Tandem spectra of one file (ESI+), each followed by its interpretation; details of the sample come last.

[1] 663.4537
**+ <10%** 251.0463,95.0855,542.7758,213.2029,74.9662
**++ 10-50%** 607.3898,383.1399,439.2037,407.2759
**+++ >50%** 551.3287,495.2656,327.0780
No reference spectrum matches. Ranked ion formulas (unconfirmed): C42H64O4P+ (score 0.59, explains 85%). The first would be C42H63O4P as [M+H]+. If C42H64O4P+: fragments: 607.3898 C38H56O4P+, 551.3287 C34H48O4P+, 495.2656 C30H40O4P+, 439.2037 C26H32O4P+, 383.1399 C22H24O4P+, 327.0780 C18H16O4P+. Precursor loses C4H8 to 607.3898. RT 14.7 min.

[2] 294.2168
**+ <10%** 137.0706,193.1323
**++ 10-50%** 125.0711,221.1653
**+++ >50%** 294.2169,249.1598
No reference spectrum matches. Ranked ion formulas (unconfirmed): C16H28N3O2+ (score 0.65, explains 91%). If C16H28N3O2+: fragments: 249.1598 C14H21N2O2+, 221.1653 C13H21N2O+, 137.0706 C7H9N2O+, 125.0711 C6H9N2O+. Precursor loses C2H7N to 249.1598. RT 14.8 min.

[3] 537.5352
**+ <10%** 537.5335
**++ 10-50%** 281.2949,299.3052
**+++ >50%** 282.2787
[M+H]+ of C34H68N2O2; probably N-[2-(hexadecanoylamino)ethyl]hexadecanamide, CCCCCCCCCCCCCCCC(=O)NCCNC(=O)CCCCCCCCCCCCCCC or a near isomer. Class: Fatty Acyls. RT 14.9 min.
Peaks:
281.2949 C18H37N2+
282.2787 C18H36NO+
299.3052 C18H39N2O+
537.5335 C34H69N2O2+ precursor
Chance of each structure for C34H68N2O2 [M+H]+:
0.73 N-[2-(hexadecanoylamino)ethyl]hexadecanamide, CCCCCCCCCCCCCCCC(=O)NCCNC(=O)CCCCCCCCCCCCCCC
0.04 2-hexyl-N-[2-(2-hexyldecanoylamino)ethyl]decanamide, CCCCCCCCC(CCCCCC)C(=O)NCCNC(=O)C(CCCCCC)CCCCCCCC
0.23 other

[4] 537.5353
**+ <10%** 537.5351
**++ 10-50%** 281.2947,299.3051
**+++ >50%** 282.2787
[M+H]+ of C34H68N2O2; probably N-[2-(hexadecanoylamino)ethyl]hexadecanamide, CCCCCCCCCCCCCCCC(=O)NCCNC(=O)CCCCCCCCCCCCCCC or a near isomer. Class: Fatty Acyls. RT 15.1 min.
Peaks:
281.2947 C18H37N2+
282.2787 C18H36NO+
299.3051 C18H39N2O+
537.5351 C34H69N2O2+ precursor
Chance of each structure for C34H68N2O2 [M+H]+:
0.73 N-[2-(hexadecanoylamino)ethyl]hexadecanamide, CCCCCCCCCCCCCCCC(=O)NCCNC(=O)CCCCCCCCCCCCCCC
0.04 2-hexyl-N-[2-(2-hexyldecanoylamino)ethyl]decanamide, CCCCCCCCC(CCCCCC)C(=O)NCCNC(=O)C(CCCCCC)CCCCCCCC
0.23 other

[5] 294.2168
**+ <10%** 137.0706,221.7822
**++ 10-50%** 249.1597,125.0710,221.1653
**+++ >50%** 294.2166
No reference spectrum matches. Ranked ion formulas (unconfirmed): C16H28N3O2+ (score 0.57, explains 90%). If C16H28N3O2+: main product ions: 249.1597 C14H21N2O2+, 221.1653 C13H21N2O+, 137.0706 C7H9N2O+, 125.0710 C6H9N2O+. Precursor loses C2H7N to 249.1597. RT 15.1 min.

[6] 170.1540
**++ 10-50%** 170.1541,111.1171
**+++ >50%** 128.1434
C10H20NO+; most likely C10H19NO as [M+H]+. No structure assigned. RT 15.2 min.
Peaks:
111.1171 C8H15+ (C2H5NO lost)
128.1434 C8H18N+ (C2H2O lost)
170.1541 C10H20NO+ precursor
Chance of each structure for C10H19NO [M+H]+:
0.06 1-(azonan-1-yl)ethanone, CC(=O)N1CCCCCCCC1
0.04 1-(4-ethyl-4-methylpiperidin-1-yl)ethanone, CCC1(C)CCN(C(C)=O)CC1
0.90 other

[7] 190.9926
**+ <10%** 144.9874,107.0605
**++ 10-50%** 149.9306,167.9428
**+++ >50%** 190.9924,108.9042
Likely inorganic or metal-containing ion. RT 15.4 min.

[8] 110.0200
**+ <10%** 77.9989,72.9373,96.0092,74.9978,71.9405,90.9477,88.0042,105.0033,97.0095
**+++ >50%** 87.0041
Likely magnesium adduct ion: MgC2H4N3O+. RT 15.5 min.

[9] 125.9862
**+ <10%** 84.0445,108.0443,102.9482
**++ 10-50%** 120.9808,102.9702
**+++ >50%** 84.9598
Likely calcium adduct ion: CaC3H4NO2+. RT 15.5 min.

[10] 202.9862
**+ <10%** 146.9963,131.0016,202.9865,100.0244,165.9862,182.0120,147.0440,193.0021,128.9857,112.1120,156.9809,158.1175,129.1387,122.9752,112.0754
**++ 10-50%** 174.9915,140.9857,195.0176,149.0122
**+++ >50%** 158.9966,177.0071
Likely metal adduct ion. RT 15.6 min.

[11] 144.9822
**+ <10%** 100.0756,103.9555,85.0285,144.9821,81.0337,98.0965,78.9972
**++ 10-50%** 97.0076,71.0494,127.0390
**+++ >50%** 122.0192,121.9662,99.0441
Likely inorganic or metal-containing ion. A better scan would help confirm this. RT 15.6 min.

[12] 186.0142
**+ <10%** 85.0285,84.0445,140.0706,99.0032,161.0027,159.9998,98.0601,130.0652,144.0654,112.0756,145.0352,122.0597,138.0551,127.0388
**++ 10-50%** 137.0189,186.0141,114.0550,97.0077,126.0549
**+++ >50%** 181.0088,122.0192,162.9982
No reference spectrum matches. No formula scored well. RT 15.6 min.

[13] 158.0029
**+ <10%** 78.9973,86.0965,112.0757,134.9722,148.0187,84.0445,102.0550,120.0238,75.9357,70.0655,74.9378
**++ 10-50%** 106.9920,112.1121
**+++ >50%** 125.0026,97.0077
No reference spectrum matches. No formula scored well. RT 15.6 min.

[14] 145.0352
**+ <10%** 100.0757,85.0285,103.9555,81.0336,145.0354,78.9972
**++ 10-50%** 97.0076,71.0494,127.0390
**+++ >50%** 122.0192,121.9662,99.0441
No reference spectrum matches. No formula scored well. Low-mass fragments fit 99.0441 C5H7O2+, 85.0285 C4H5O2+. RT 15.6 min.

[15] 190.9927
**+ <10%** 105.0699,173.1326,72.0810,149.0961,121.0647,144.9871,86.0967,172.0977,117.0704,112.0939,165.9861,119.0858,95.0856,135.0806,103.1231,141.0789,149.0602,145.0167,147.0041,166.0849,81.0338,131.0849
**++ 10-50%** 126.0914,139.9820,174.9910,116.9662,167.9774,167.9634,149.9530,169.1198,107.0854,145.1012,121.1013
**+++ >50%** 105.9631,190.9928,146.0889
Likely inorganic or metal-containing ion. A better scan would help confirm this. RT 15.6 min.

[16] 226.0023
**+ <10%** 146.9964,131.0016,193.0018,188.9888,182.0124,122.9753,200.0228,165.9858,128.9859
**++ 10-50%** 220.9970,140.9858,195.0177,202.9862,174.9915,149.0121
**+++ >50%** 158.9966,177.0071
Likely metal adduct ion. RT 15.7 min.

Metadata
Species: Solanum lycopersicum
Instrument: Q Exactive
Method: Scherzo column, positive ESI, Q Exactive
Material: Seedling
Time: 2 days post planting
Extract: methanol-water (1:1)
Title: Tomato Endophyte Positive Mode
Tags: Tomato, Endophyte
Accession: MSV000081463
